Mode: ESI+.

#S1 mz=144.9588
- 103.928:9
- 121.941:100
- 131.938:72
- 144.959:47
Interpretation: Likely inorganic or metal-containing ion. RT 605 s.

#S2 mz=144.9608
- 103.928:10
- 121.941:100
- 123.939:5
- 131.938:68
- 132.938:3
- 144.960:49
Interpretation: Likely inorganic or metal-containing ion. RT 621 s.

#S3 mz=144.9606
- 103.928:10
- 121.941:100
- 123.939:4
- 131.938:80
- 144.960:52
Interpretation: Likely inorganic or metal-containing ion. RT 624 s.

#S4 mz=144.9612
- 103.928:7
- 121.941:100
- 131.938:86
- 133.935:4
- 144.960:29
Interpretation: Likely inorganic or metal-containing ion. RT 596 s.

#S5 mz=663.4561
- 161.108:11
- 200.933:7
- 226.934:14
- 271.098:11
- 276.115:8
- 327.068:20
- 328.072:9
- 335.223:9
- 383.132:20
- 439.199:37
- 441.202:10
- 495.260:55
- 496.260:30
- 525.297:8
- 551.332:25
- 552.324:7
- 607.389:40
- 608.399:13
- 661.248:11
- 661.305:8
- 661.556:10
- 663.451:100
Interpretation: Composition C42H64O4P+; not identified further. RT 598 s.

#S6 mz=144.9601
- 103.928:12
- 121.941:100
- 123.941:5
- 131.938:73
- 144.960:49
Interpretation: Likely inorganic or metal-containing ion. RT 603 s.

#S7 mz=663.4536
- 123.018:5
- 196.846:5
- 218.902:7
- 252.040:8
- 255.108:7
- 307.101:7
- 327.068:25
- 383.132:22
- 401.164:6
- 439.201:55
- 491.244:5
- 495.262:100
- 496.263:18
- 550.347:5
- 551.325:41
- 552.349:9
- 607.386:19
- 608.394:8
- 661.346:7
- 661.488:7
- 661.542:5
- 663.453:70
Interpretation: Composition C42H64O4P+; not identified further. A better scan would help confirm this. RT 599 s.

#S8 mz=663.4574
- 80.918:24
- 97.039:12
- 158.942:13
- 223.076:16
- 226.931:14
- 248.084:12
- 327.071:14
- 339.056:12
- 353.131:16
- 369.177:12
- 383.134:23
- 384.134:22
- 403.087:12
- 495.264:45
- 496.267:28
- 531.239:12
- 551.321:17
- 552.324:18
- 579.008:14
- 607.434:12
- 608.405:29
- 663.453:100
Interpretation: Best ion formula, uncertain: C42H64O4P+. Much of the strong signal is not assigned to this ion. RT 597 s.

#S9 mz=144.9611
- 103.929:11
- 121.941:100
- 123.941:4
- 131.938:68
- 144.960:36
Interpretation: Likely inorganic or metal-containing ion. RT 606 s.

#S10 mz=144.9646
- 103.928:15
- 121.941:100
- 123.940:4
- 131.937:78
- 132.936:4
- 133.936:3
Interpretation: Likely inorganic or metal-containing ion. RT 612 s.

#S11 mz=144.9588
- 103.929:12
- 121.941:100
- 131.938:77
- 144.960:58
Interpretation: Likely inorganic or metal-containing ion. RT 612 s.

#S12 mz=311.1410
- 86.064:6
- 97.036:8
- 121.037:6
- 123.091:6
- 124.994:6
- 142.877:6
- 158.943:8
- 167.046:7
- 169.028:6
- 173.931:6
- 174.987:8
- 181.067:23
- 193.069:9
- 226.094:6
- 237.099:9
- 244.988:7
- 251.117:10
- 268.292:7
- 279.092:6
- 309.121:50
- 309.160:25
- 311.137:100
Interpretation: Precursor loses C2H4O2 to 251.117. Small ions: 123.091 C7H11N2+. No confident formula. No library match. RT 607 s.

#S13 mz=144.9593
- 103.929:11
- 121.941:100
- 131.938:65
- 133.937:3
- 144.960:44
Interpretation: Likely inorganic or metal-containing ion. RT 613 s.

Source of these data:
Instrument: maXis
Study design: Evaluation of a fecal sampling kit by LC-MS, comparing swab storage solutions of 95% versus 100% ethanol. Kit components (swabs, solutions) and solvents were run as blanks alongside human fecal swab samples.
Run details: run type: blank
Study: 20200205 FecalKit LCMS Evaluation
